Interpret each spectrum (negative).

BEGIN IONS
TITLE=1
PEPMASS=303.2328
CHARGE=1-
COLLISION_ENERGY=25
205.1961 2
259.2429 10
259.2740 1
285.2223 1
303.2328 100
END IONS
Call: A weak lead: FA 20:4, C20H32O2, [M-H]-. (p = 0.53). RT 3.1 min.
Assigned peaks: 303.2328 precursor | 285.2223 C20H29O- (H2O lost) | 259.2429 C19H31- (CO2 lost) | 205.1961 C15H25- (C5H6O2 lost)

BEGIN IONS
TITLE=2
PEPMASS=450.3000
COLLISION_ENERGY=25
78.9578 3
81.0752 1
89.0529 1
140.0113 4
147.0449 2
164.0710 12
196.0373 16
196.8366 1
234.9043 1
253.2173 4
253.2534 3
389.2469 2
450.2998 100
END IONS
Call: Ion formula C29H40NO3-; adduct and structure open. A better scan would help confirm this. RT 2.8 min.

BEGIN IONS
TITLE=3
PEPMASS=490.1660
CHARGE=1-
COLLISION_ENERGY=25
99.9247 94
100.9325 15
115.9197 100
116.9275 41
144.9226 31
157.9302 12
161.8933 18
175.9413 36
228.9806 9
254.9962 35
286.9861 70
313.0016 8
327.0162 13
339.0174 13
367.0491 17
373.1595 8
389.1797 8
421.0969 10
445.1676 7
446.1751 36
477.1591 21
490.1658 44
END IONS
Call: Reads as iron adduct ion (FeC16H38N2O9S-). (p = 0.64). RT 3.0 min.

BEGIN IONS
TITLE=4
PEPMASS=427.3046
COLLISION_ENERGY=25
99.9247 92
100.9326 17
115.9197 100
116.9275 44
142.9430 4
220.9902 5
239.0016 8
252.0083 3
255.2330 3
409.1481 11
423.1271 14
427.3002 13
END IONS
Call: Tentative composition C27H40NO3-. The selected precursor is its M+1 isotope peak. The spectrum may be mixed. RT 2.9 min.

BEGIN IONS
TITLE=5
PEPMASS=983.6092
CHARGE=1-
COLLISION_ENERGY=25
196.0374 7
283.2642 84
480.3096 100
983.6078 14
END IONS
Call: Tentative composition C46H94N2NaO14P2-. Another ion of the same compound would help confirm this. (p = 0.87). RT 3.0 min.
Assigned peaks: 983.6078 precursor | 283.2642 C18H35O2-

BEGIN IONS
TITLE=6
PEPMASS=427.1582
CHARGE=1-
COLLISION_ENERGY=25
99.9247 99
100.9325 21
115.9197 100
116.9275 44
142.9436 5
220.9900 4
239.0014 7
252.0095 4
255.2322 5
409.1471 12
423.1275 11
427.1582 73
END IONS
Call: Reads as iron adduct ion (FeC15H35N2O6S-). (p = 0.59). RT 2.9 min.

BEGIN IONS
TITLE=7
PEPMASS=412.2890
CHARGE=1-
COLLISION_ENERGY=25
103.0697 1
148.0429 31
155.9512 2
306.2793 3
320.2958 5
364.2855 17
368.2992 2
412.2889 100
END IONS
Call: A weak lead: FA 18:1 amide of methionine, C23H43NO3S, [M-H]-. (p = 0.62). RT 3.1 min.
Assigned peaks: 412.2889 precursor | 368.2992 C22H42NOS- (CO2 lost) | 364.2855 C22H38NO3- (CH4S lost) | 320.2958 C21H38NO- (C2H4O2S lost) | 306.2793 C20H36NO- | 148.0429 C5H10NO2S-

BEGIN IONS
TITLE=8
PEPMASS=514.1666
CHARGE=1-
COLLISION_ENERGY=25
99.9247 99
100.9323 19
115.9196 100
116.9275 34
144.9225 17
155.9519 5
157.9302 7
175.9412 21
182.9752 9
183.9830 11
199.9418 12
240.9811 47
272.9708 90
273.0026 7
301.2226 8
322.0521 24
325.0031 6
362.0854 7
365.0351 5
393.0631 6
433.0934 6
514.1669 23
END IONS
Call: Reads as iron adduct ion (FeC18H38N2O9S-). (p = 0.54). RT 2.9 min.

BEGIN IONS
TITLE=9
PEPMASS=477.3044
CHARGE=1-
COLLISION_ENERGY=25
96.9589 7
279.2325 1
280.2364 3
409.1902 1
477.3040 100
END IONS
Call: Ion formula C28H45O4S-; adduct and structure open. A better scan would help confirm this. RT 3.3 min.

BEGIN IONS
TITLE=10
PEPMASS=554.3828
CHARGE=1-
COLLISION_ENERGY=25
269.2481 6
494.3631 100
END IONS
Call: Ion formula C27H57NO8P-; adduct and structure open. A better scan would help confirm this. RT 3.2 min.

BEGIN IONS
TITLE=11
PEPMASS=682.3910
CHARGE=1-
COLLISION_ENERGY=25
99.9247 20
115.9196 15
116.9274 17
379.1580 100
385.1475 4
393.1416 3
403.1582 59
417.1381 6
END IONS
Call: No confident formula. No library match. RT 3.2 min.

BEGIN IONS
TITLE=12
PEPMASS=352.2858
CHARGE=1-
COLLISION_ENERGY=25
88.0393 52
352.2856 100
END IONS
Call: Tentative composition C21H38NO3-. A better scan would help confirm this. RT 2.9 min.

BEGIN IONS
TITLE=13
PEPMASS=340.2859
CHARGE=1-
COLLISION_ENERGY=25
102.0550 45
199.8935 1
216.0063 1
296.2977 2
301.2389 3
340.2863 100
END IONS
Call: Likely formula C20H39NO3 ([M-H]-, ion C20H38NO3-). (p = 0.71). RT 3.0 min.
Assigned peaks: 340.2863 precursor | 102.0550 C4H8NO2-
Possible structures for C20H39NO3 [M-H]- (probability): GABA-C16:0, CCCCCCCCCCCCCCCC(=O)NCCCC(=O)O 15% | 2-(hexadecanoylamino)butanoic acid, CCCCCCCCCCCCCCCC(=O)NC(CC)C(=O)O (in silico) 6% | not listed 79%

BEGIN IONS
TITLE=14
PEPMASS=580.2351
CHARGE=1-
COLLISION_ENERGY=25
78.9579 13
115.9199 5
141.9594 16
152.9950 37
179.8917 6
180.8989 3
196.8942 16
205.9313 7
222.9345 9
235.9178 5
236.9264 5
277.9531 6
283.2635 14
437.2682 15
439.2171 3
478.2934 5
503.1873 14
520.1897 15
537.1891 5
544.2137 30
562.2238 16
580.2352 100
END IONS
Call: Neutral losses: H2O to 562.2238, 2 H2O to 544.2137. No confident formula. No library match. RT 2.9 min.

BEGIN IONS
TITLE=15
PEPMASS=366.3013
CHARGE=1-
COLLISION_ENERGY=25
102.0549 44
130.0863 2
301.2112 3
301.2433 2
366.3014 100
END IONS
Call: Ion formula C22H40NO3-; adduct and structure open. A better scan would help confirm this. RT 3.1 min.

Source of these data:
Sample origin: Mus musculus
MS platform: Thermo Q Exactive Plus Orbitrap
Sample metadata: material: liver; method: negative mode, reversed phase C18; genotype: wild type; treatment: 24 h fasting then N-acetylcysteine; time: 3 h NAC; chromatography: Reversed phase; ACQUITY UPLC CSH C18 (100 x 2.1mm,1.7um)
Project: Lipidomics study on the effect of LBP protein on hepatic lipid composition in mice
